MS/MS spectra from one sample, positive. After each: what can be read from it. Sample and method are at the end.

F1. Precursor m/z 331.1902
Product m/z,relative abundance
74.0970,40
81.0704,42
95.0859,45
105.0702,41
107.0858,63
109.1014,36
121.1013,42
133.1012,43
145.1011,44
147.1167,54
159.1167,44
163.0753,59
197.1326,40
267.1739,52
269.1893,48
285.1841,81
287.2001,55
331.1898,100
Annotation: Composition C20H27O4+; not identified further. tR 333 s.
Peak formulas, by exact mass: 81.0704 = C6H9+ | 95.0859 = C7H11+ | 105.0702 = C8H9+ | 107.0858 = C8H11+ | 109.1014 = C8H13+ | 163.0753 = C10H11O2+ | 197.1326 = C15H17+ | 267.1739 = C19H23O+ (loss of CH2O2 + H2O) | 287.2001 = C19H27O2+ (loss of CO2) | 331.1898 = precursor

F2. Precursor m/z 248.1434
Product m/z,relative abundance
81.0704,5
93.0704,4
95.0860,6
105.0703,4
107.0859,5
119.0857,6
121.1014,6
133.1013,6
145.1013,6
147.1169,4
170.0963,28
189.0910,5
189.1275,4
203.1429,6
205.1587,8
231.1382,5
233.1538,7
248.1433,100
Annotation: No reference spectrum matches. Tentative formulas, best first: C18H18N+ (66% of fragment height). Under C18H18N+: fragments: 170.0963 C12H12N+, 119.0857 C9H11+, 107.0859 C8H11+, 105.0703 C8H9+, 95.0860 C7H11+, 93.0704 C7H9+, 81.0704 C6H9+. Neutral losses: C6H6 to 170.0963. tR 309 s.

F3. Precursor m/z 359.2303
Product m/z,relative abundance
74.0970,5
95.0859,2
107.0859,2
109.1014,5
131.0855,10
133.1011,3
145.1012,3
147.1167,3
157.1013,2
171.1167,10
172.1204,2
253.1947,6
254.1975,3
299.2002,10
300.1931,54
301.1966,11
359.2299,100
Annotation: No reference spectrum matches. Formula: undetermined. Low-mass fragments fit 109.1014 C8H13+, 74.0970 C4H12N+. tR 312 s.

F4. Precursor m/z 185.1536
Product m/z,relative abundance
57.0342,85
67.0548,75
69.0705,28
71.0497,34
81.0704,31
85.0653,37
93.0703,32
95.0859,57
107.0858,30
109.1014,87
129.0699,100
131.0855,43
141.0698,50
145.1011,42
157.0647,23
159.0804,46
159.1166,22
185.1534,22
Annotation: C11H21O2+; most likely C11H20O2 as [M+H]+. No structure assigned. tR 320 s.
Peak formulas, by exact mass: 57.0342 = C3H5O+ | 67.0548 = C5H7+ | 69.0705 = C5H9+ | 71.0497 = C4H7O+ | 81.0704 = C6H9+ | 85.0653 = C5H9O+ | 93.0703 = C7H9+ (loss of C4H12O2) | 95.0859 = C7H11+ (loss of C4H10O2) | 107.0858 = C8H11+ (loss of C3H10O2) | 109.1014 = C8H13+ (loss of C3H8O2) | 185.1534 = precursor

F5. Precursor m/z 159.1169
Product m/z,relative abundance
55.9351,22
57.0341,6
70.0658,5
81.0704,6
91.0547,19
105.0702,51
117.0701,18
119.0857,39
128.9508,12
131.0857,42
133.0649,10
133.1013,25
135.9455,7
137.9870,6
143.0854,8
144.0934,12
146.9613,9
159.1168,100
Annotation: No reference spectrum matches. Formula: undetermined. Neutral losses: C3H6 to 117.0701, C5H8 to 91.0547, C6H6 to 81.0704. Low-mass fragments fit 143.0854 C11H11+, 119.0857 C9H11+, 117.0701 C9H9+, 105.0702 C8H9+, 91.0547 C7H7+, 81.0704 C6H9+. Often a marker: 91.0547 (benzyl or tropylium); isomers are possible. tR 308 s.

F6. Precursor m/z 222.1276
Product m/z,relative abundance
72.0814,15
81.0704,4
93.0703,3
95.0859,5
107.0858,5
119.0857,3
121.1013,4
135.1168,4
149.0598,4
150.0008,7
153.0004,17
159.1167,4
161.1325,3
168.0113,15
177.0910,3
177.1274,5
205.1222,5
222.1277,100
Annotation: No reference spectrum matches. Formula: undetermined. Low-mass fragments fit 95.0859 C7H11+, 93.0703 C7H9+, 81.0704 C6H9+, 72.0814 C4H10N+. tR 316 s.

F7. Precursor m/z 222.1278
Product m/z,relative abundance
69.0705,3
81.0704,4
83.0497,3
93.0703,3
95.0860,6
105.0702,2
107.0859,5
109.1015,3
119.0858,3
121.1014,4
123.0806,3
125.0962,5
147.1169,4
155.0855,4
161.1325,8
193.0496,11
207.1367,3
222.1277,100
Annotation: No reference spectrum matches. Formula: undetermined. Low-mass fragments fit 155.0855 C12H11+, 93.0703 C7H9+, 81.0704 C6H9+. tR 310 s.

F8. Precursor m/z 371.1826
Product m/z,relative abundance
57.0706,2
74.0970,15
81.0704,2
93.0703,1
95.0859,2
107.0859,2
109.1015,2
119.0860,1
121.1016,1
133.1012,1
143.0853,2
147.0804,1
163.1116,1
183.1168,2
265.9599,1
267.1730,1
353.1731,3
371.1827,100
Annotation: C20H28NaO5+; most likely C20H28O5 as [M+Na]+. No structure assigned. tR 318 s.
Peak formulas, by exact mass: 57.0706 = C4H9+ | 81.0704 = C6H9+ | 93.0703 = C7H9+ | 95.0859 = C7H11+ | 107.0859 = C8H11+ | 109.1015 = C8H13+ | 119.0860 = C9H11+ | 143.0853 = C11H11+ | 147.0804 = C10H11O+ | 163.1116 = C11H15O+ | 183.1168 = C14H15+ | 267.1730 = C17H24NaO+ | 353.1731 = C20H26NaO4+ (loss of H2O) | 371.1827 = precursor

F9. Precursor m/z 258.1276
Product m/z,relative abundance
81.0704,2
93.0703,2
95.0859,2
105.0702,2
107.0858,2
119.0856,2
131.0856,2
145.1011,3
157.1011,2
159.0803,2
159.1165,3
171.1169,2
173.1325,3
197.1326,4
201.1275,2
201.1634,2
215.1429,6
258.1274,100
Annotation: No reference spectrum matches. Formula: undetermined. Low-mass fragments fit 119.0856 C9H11+, 107.0858 C8H11+, 105.0702 C8H9+, 95.0859 C7H11+, 93.0703 C7H9+, 81.0704 C6H9+. tR 332 s.

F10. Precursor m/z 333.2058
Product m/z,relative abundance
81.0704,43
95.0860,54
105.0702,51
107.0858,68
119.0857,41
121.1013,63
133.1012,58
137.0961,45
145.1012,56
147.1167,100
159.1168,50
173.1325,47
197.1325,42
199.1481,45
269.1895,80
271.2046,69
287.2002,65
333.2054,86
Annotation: C20H29O4+; most likely C20H28O4 as [M+H]+. No structure assigned. tR 326 s.
Peak formulas, by exact mass: 81.0704 = C6H9+ | 95.0860 = C7H11+ | 105.0702 = C8H9+ | 107.0858 = C8H11+ | 119.0857 = C9H11+ | 137.0961 = C9H13O+ | 173.1325 = C13H17+ | 197.1325 = C15H17+ | 199.1481 = C15H19+ | 269.1895 = C19H25O+ (loss of CH2O2 + H2O) | 287.2002 = C19H27O2+ (loss of CH2O2) | 333.2054 = precursor

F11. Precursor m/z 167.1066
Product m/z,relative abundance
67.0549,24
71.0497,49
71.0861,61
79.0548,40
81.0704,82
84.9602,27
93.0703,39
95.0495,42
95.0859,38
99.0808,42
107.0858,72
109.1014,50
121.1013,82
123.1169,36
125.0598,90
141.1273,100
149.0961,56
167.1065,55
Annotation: C10H15O2+; most likely C10H14O2 as [M+H]+. No structure assigned. tR 312 s.
Peak formulas, by exact mass: 67.0549 = C5H7+ | 71.0497 = C4H7O+ (loss of C6H8O) | 71.0861 = C5H11+ (loss of C5H4O2) | 79.0548 = C6H7+ (loss of C4H8O2) | 81.0704 = C6H9+ (loss of C4H6O2) | 93.0703 = C7H9+ (loss of C3H6O2) | 95.0495 = C6H7O+ (loss of C4H8O) | 95.0859 = C7H11+ (loss of C3H4O2) | 99.0808 = C6H11O+ (loss of C4H4O) | 107.0858 = C8H11+ (loss of C2H4O2) | 109.1014 = C8H13+ (loss of C2H2O2) | 123.1169 = C9H15+ (loss of CO2) | 125.0598 = C7H9O2+ (loss of C3H6) | 149.0961 = C10H13O+ (loss of H2O) | 167.1065 = precursor

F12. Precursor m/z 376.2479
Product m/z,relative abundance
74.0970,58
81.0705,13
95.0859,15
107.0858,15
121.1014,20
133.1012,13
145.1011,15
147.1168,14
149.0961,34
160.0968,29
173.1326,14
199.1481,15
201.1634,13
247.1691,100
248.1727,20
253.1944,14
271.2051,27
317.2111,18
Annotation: Ion formula probably C22H34NO4+. tR 319 s.
Peak formulas, by exact mass: 81.0705 = C6H9+ | 95.0859 = C7H11+ | 107.0858 = C8H11+ | 149.0961 = C10H13O+ | 160.0968 = C7H14NO3+ | 173.1326 = C13H17+ | 199.1481 = C15H19+ | 201.1634 = C15H21+ | 247.1691 = C16H23O2+ | 271.2051 = C19H27O+ | 317.2111 = C20H29O3+ (loss of C2H5NO)

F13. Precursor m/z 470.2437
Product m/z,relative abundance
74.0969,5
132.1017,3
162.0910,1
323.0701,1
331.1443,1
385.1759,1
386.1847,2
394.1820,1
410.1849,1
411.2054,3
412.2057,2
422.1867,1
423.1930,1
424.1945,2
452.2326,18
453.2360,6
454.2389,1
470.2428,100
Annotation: Ion formula probably C29H32N3O3+. tR 333 s.
Peak formulas, by exact mass: 74.0969 = C4H12N+ | 132.1017 = C6H14NO2+ | 162.0910 = C10H12NO+ | 331.1443 = C21H19N2O2+ | 422.1867 = C27H24N3O2+ (loss of C2H8O) | 452.2326 = C29H30N3O2+ (loss of H2O) | 470.2428 = precursor

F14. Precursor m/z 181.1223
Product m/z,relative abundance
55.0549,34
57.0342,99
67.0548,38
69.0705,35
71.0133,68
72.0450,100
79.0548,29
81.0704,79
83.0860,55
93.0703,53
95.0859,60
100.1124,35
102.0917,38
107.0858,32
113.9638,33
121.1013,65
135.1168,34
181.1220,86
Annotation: C11H17O2+; most likely C11H16O2 as [M+H]+. No structure assigned. tR 318 s.
Peak formulas, by exact mass: 55.0549 = C4H7+ | 57.0342 = C3H5O+ | 67.0548 = C5H7+ | 69.0705 = C5H9+ | 71.0133 = C3H3O2+ | 79.0548 = C6H7+ | 81.0704 = C6H9+ | 83.0860 = C6H11+ (loss of C5H6O2) | 93.0703 = C7H9+ (loss of C4H8O2) | 95.0859 = C7H11+ (loss of C4H6O2) | 107.0858 = C8H11+ (loss of C3H6O2) | 135.1168 = C10H15+ (loss of CH2O2) | 181.1220 = precursor
Candidates for C11H16O2 [M+H]+, with the chance of each: Dihydroactinidiolide, CC1(C)CCCC2(C)OC(=O)C=C12: 12% | oct-2-enyl prop-2-ynoate, C#CC(=O)OCC=CCCCCC: 5% | none of these: 83%

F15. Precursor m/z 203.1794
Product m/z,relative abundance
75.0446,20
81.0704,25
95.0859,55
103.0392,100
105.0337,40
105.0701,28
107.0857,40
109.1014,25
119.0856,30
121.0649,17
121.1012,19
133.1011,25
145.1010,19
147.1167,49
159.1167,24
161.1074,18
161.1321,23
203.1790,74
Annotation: Composition C15H23+; not identified further. tR 332 s.
Peak formulas, by exact mass: 81.0704 = C6H9+ | 95.0859 = C7H11+ | 105.0701 = C8H9+ (loss of C7H14) | 107.0857 = C8H11+ (loss of C7H12) | 109.1014 = C8H13+ (loss of C7H10) | 119.0856 = C9H11+ (loss of C6H12) | 161.1321 = C12H17+ (loss of C3H6) | 203.1790 = precursor

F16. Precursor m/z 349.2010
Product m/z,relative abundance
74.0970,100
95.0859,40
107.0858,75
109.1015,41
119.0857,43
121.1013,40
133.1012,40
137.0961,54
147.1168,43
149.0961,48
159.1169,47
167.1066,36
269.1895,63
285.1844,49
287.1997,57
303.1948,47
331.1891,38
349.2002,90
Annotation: C20H29O5+; most likely C20H28O5 as [M+H]+. No structure assigned. tR 309 s.
Peak formulas, by exact mass: 95.0859 = C7H11+ | 107.0858 = C8H11+ | 109.1015 = C8H13+ | 119.0857 = C9H11+ | 137.0961 = C9H13O+ | 149.0961 = C10H13O+ | 167.1066 = C10H15O2+ | 269.1895 = C19H25O+ (loss of CH4O4) | 285.1844 = C19H25O2+ (loss of CH2O2 + H2O) | 349.2002 = precursor

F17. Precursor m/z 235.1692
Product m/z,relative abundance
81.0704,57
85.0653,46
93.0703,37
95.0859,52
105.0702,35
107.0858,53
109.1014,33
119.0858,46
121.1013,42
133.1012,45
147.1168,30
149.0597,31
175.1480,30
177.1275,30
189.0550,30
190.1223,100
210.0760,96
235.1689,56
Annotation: C15H23O2+; most likely C15H22O2 as [M+H]+. No structure assigned. tR 310 s.
Peak formulas, by exact mass: 81.0704 = C6H9+ | 85.0653 = C5H9O+ | 93.0703 = C7H9+ | 95.0859 = C7H11+ | 105.0702 = C8H9+ | 107.0858 = C8H11+ | 109.1014 = C8H13+ | 119.0858 = C9H11+ | 149.0597 = C9H9O2+ (loss of C6H14) | 175.1480 = C13H19+ (loss of C2H4O2) | 177.1275 = C12H17O+ (loss of C3H6O) | 235.1689 = precursor

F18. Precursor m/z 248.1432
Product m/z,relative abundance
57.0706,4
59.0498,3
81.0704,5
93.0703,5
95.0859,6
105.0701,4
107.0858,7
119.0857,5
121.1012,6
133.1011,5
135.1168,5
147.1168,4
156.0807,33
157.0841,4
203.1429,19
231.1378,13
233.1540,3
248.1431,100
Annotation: Ion formula probably C18H18N+. tR 321 s.
Peak formulas, by exact mass: 57.0706 = C4H9+ | 81.0704 = C6H9+ | 93.0703 = C7H9+ | 95.0859 = C7H11+ | 105.0701 = C8H9+ | 107.0858 = C8H11+ | 119.0857 = C9H11+ | 156.0807 = C11H10N+ (loss of C7H8) | 248.1431 = precursor

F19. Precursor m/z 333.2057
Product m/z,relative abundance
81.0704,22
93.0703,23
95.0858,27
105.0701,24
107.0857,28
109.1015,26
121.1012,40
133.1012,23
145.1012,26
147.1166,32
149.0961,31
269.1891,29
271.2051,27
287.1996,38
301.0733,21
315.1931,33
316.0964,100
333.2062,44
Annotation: Composition C20H29O4+; not identified further. tR 331 s.
Peak formulas, by exact mass: 81.0704 = C6H9+ | 93.0703 = C7H9+ | 95.0858 = C7H11+ | 105.0701 = C8H9+ | 107.0857 = C8H11+ | 109.1015 = C8H13+ | 149.0961 = C10H13O+ | 271.2051 = C19H27O+ (loss of CH2O3) | 333.2062 = precursor

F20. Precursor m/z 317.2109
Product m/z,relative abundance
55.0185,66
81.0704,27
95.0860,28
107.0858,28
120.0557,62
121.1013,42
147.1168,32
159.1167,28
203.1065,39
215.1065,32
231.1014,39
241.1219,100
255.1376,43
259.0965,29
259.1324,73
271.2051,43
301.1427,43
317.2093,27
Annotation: C20H29O3+; most likely C20H28O3 as [M+H]+. No structure assigned. tR 324 s.
Peak formulas, by exact mass: 55.0185 = C3H3O+ | 81.0704 = C6H9+ | 95.0860 = C7H11+ | 107.0858 = C8H11+ | 203.1065 = C13H15O2+ | 215.1065 = C14H15O2+ | 231.1014 = C14H15O3+ (loss of C6H14) | 255.1376 = C17H19O2+ (loss of C3H10O) | 259.1324 = C16H19O3+ (loss of C4H10) | 271.2051 = C19H27O+ (loss of CH2O2) | 317.2093 = precursor
Candidates for C20H28O3 [M+H]+, with the chance of each: Spongia-13(16),14-dien-19-oic acid, CC1(C(=O)O)CCCC2(C)C1CCC1(C)c3cocc3CCC12: 6% | C=C1C(=O)C23CCC4C(C)(C(=O)O)CCCC4(C)C2CCC1C3: 4% | C=CC1(C)CC2CCC3C(C)(C(=O)O)CCCC3(C)C2=CC1=O: 4% | none of these: 86%

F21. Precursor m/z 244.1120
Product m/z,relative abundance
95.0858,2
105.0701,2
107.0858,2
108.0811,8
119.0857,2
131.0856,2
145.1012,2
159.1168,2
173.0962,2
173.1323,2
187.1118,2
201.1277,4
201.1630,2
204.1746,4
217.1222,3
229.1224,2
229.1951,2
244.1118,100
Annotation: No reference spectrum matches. Formula: undetermined. Low-mass fragments fit 119.0857 C9H11+, 108.0811 C7H10N+, 107.0858 C8H11+, 105.0701 C8H9+, 95.0858 C7H11+. tR 317 s.

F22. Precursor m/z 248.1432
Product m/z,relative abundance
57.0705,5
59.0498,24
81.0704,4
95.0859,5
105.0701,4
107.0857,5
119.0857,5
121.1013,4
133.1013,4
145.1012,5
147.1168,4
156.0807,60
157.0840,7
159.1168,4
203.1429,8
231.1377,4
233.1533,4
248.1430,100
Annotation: Ion formula probably C18H18N+. tR 333 s.
Peak formulas, by exact mass: 57.0705 = C4H9+ | 81.0704 = C6H9+ | 95.0859 = C7H11+ | 105.0701 = C8H9+ | 107.0857 = C8H11+ | 119.0857 = C9H11+ | 156.0807 = C11H10N+ (loss of C7H8) | 248.1430 = precursor

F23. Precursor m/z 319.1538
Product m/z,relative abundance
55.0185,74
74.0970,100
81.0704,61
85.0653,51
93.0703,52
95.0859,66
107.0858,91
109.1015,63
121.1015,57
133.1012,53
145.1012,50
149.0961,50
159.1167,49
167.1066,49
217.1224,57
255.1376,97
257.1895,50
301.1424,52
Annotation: C18H23O5+; most likely C18H22O5 as [M+H]+. No structure assigned. tR 318 s.
Peak formulas, by exact mass: 55.0185 = C3H3O+ | 81.0704 = C6H9+ | 85.0653 = C5H9O+ | 93.0703 = C7H9+ | 95.0859 = C7H11+ | 107.0858 = C8H11+ | 109.1015 = C8H13+ | 149.0961 = C10H13O+ | 167.1066 = C10H15O2+ | 217.1224 = C14H17O2+ | 255.1376 = C17H19O2+ (loss of CH2O2 + H2O)

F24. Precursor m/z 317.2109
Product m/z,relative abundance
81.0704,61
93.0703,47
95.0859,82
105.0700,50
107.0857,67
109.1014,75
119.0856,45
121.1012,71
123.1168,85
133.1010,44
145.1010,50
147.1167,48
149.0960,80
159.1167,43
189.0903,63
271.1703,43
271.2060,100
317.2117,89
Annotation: C20H29O3+; most likely C20H28O3 as [M+H]+. No structure assigned. tR 333 s.
Peak formulas, by exact mass: 81.0704 = C6H9+ | 93.0703 = C7H9+ | 95.0859 = C7H11+ | 105.0700 = C8H9+ | 107.0857 = C8H11+ | 109.1014 = C8H13+ | 119.0856 = C9H11+ | 123.1168 = C9H15+ | 149.0960 = C10H13O+ | 271.1703 = C18H23O2+ (loss of C2H6O) | 271.2060 = C19H27O+ (loss of CH2O2) | 317.2117 = precursor
Candidates for C20H28O3 [M+H]+, with the chance of each: C=CC1(C)CC2CCC3C(C)(C(=O)O)CCCC3(C)C2=CC1=O: 20% | CC(C)c1ccc2c(c1)C(O)CC1C(C)(C(=O)O)CCCC21C: 9% | 12-hydroxy-kaura-9(11),16-dien-18-oic acid, C=C1CC23CCC4C(C)(C(=O)O)CCCC4(C)C2=CC(O)C1C3: 7% | C=C1C(=O)C23CCC4C(C)(C(=O)O)CCCC4(C)C2CCC1C3: 3% | CC(C)C1=CCC2C(=CCC3C(C)(C(=O)O)CCCC23C)C1=O: 3% | none of these: 58%

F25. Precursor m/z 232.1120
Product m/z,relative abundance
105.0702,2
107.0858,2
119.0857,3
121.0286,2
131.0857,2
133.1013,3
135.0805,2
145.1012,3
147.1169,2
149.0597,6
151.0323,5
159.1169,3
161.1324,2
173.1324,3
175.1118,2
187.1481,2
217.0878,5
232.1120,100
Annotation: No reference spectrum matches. Formula: undetermined. Low-mass fragments fit 107.0858 C8H11+. tR 308 s.

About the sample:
Source given for the study: environmental samples
MS platform: Q Exactive HF
Preparation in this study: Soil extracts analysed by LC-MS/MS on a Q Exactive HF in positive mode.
Method: positive mode LC-MS/MS, Q Exactive HF
Material: forest soil
Setting: forest
Data set: Tuebingen Forest Soil Meta-Metabolome
